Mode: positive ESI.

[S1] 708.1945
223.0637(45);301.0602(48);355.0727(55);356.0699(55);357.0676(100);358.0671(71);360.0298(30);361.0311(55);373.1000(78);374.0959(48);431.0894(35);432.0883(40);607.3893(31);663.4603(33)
Candidate ion formulas, none certain: C35H34NO15+ (91% of fragment height). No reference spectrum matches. RT = 12.9 min

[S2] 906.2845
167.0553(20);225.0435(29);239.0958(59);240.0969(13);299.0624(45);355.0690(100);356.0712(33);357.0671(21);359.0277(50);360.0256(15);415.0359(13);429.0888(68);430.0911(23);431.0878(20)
Likely siloxane background ion. Estimated probability 0.95. RT = 13.4 min

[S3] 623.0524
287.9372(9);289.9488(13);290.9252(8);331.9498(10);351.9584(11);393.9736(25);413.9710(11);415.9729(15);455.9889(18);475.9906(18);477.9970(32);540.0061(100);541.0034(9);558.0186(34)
Candidate ion formulas, none certain: C17H25N2O19P2+ (100% of fragment height). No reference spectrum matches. RT = 14.3 min

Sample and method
Study organism: Colostethus panamansis
Acquired on: maXis
Sample metadata: extract: ethyl acetate; setting: ventral skin; medium: R2A broth
Data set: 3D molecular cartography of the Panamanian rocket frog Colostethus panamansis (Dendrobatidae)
